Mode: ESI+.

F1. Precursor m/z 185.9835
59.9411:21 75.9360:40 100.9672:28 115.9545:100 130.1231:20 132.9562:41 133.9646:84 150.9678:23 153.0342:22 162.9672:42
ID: Reads as inorganic or metal-containing ion. Eluted at 48 s.

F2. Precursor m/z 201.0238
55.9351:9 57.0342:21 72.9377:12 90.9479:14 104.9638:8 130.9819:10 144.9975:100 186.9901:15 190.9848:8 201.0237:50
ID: Reads as inorganic or metal-containing ion. Eluted at 61 s.

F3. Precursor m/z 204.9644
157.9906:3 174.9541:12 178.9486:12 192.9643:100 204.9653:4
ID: Reads as inorganic or metal-containing ion. Eluted at 61 s.

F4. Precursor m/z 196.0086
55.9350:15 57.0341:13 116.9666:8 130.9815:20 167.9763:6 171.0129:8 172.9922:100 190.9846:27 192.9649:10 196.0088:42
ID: Reads as inorganic or metal-containing ion. Eluted at 86 s.

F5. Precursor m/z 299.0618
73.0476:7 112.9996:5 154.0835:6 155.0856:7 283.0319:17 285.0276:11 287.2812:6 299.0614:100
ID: Ion formula probably C12H16N2O3PS+. Eluted at 272 s.

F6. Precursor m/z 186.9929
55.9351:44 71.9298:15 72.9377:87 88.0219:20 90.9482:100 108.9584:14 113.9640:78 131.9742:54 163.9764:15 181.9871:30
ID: Reads as inorganic or metal-containing ion. Eluted at 337 s.

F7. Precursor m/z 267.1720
57.0704:4[C4H9+] 98.9846:100[H4O4P+] 116.9947:4
ID: Tentatively Tributyl phosphate, CCCCOP(=O)(OCCCC)OCCCC or a related isomer (C12H27O4P, [M+H]+). Likely class: Organic phosphoric acids and derivatives. Eluted at 692 s.
Ranked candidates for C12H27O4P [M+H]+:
- Tributyl phosphate, CCCCOP(=O)(OCCCC)OCCCC 0.46
- Triisobutyl phosphate, CC(C)COP(=O)(OCC(C)C)OCC(C)C 0.13
- other 0.41

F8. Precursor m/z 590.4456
69.0705:22[C5H9+] 81.0703:28[C6H9+] 95.0858:38[C7H11+] 97.1015:21[C7H13+] 109.1013:21[C8H13+] 124.0064:47[C2H6NO3S+] 216.8422:29 334.2405:100 352.2509:25 572.4304:28
ID: Likely formula C32H63NO6S ([M+H]+, ion C32H64NO6S+). Likely class: Fatty Acyls. Eluted at 702 s.
Ranked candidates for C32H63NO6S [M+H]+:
- CC(C)CCCCCCCCCCCC(O)C(CS(=O)(=O)O)NC(=O)C(=O)CCCCCCCCCCC(C)C 0.30
- CCCCCC=CCCCCCCC(O)C(=O)NC(CS(=O)(=O)O)C(O)CCCCCCCCCCCCCC 0.30
- other 0.40

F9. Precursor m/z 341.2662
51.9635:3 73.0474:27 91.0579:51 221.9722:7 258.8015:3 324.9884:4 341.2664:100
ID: Composition C18H38NaO4+; not identified further. This ion alone may not settle the call. Eluted at 732 s.

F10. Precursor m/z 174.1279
106.0653:2[C7H8N+] 118.0655:11[C8H8N+] 132.0810:24[C9H10N+] 144.0800:2 145.0890:7[C10H11N+•] 146.0967:4[C10H12N+] 158.0964:3[C11H12N+] 159.1044:8[C11H13N+•] 169.0348:6 174.1279:100[precursor]
ID: Likely 2,2,4-Trimethyl-1,2-dihydroquinoline, CC1=CC(C)(C)Nc2ccccc21 (C12H15N, [M+H]+). Likely class: Quinolines and derivatives. Eluted at 744 s.
Ranked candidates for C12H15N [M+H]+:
- 2,2,4-Trimethyl-1,2-dihydroquinoline, CC1=CC(C)(C)Nc2ccccc21 0.86
- other 0.14

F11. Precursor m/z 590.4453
69.0705:19[C5H9+] 81.0704:28[C6H9+] 95.0861:28[C7H11+] 97.1015:17[C7H13+] 109.1019:19[C8H13+] 124.0064:44[C2H6NO3S+] 217.2203:18 334.2407:100 352.2537:18[C17H38NO4S+] 572.4337:16
ID: Likely formula C32H63NO6S ([M+H]+, ion C32H64NO6S+). Likely class: Fatty Acyls. Eluted at 752 s.
Ranked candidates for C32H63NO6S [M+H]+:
- CC(C)CCCCCCCCCCCC(O)C(CS(=O)(=O)O)NC(=O)C(=O)CCCCCCCCCCC(C)C 0.30
- CCCCCC=CCCCCCCC(O)C(=O)NC(CS(=O)(=O)O)C(O)CCCCCCCCCCCCCC 0.30
- other 0.40

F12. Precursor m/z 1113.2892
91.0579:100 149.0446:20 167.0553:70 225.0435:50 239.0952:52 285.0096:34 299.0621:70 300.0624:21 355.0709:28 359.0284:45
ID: Reads as siloxane background ion. Eluted at 761 s.

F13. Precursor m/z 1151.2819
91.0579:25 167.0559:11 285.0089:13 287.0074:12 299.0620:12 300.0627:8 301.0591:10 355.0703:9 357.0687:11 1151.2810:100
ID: No formula scored well. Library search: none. Eluted at 763 s.

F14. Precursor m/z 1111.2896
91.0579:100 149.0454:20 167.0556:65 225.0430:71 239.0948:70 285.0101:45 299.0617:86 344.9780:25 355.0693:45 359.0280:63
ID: Reads as siloxane background ion. Eluted at 767 s.

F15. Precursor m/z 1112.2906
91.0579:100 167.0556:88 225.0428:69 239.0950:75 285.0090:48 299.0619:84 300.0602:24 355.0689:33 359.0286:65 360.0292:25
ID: Reads as siloxane background ion. Eluted at 790 s.

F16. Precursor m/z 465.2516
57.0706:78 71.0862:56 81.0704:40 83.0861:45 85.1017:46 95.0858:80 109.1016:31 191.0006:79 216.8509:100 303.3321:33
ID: Low-mass fragments fit 109.1016 C8H13+, 95.0858 C7H11+, 85.1017 C6H13+, 83.0861 C6H11+, 81.0704 C6H9+, 71.0862 C5H11+, 57.0706 C4H9+. No formula scored well. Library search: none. Eluted at 796 s.

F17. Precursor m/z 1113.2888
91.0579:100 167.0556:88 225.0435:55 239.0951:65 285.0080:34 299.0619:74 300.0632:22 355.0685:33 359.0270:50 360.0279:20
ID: Reads as siloxane background ion. Eluted at 796 s.

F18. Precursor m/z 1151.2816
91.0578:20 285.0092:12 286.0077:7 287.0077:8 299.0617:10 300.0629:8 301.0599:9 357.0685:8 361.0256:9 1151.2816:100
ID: No formula scored well. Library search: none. Eluted at 797 s.

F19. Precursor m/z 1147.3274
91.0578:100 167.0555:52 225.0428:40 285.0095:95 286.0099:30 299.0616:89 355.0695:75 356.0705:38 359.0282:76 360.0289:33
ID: Reads as siloxane background ion. Eluted at 801 s.

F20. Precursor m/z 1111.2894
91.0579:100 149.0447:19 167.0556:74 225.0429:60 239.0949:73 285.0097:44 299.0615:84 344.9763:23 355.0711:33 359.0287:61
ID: Reads as siloxane background ion. Eluted at 813 s.

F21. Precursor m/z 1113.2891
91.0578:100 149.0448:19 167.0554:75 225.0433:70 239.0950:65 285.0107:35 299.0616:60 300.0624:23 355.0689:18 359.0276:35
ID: Reads as siloxane background ion. Eluted at 825 s.

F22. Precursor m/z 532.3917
57.0706:9[C4H9+] 74.0971:100 217.0212:17 217.0481:18 303.3403:9
ID: Ion formula probably C32H55NO3P+. Eluted at 826 s.

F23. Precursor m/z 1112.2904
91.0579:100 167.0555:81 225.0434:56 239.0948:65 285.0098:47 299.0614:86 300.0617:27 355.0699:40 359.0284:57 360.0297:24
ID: Reads as siloxane background ion. Eluted at 833 s.

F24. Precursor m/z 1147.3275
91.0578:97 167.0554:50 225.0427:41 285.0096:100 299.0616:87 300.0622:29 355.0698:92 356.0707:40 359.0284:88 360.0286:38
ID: Reads as siloxane background ion. Eluted at 845 s.

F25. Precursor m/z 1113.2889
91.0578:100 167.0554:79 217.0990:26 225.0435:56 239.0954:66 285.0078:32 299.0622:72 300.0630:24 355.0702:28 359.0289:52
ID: Reads as siloxane background ion. Eluted at 856 s.

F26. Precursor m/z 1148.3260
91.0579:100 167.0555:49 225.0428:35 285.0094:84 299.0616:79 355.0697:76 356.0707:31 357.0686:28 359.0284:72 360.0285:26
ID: Reads as siloxane background ion. Eluted at 857 s.

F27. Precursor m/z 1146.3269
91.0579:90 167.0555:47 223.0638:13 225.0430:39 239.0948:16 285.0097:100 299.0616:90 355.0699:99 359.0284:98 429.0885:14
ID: Reads as siloxane background ion. Eluted at 860 s.

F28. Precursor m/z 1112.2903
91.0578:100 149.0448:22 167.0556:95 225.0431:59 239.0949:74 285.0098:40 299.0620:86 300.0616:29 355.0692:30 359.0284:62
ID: Reads as siloxane background ion. Eluted at 862 s.

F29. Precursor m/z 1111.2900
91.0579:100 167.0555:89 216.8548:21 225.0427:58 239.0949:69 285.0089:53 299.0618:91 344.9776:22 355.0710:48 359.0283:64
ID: Reads as siloxane background ion. Eluted at 868 s.

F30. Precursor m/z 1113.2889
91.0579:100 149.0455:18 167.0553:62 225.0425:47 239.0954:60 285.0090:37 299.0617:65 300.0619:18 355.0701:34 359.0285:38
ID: Reads as siloxane background ion. Eluted at 902 s.

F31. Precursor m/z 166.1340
56.0502:3[C3H6N+] 95.0606:2[C5H7N2+] 97.0764:4[C5H9N2+] 111.0919:3[C6H11N2+] 124.0870:5[C6H10N3+] 125.1071:2[C7H13N2+] 139.0867:2 142.9669:12 149.1073:2[C9H13N2+] 166.1339:100[precursor]
ID: Likely formula C9H15N3 ([M+H]+, ion C9H16N3+). Eluted at 978 s.
Ranked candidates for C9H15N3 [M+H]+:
- tetrydamine, CNc1c2c(nn1C)CCCC2 0.48
- other 0.52

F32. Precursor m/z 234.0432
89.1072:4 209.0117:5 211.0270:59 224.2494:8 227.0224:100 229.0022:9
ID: Probably not a sample metabolite as such: calcium adduct ion, CaC10H12NO3+. Eluted at 1020 s.

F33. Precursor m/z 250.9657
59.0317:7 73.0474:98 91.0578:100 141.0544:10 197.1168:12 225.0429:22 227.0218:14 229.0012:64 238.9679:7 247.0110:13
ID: Reads as metal adduct ion. Eluted at 1037 s.

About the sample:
Mass spectrometer: Q Exactive HF
Run type: blank
Method: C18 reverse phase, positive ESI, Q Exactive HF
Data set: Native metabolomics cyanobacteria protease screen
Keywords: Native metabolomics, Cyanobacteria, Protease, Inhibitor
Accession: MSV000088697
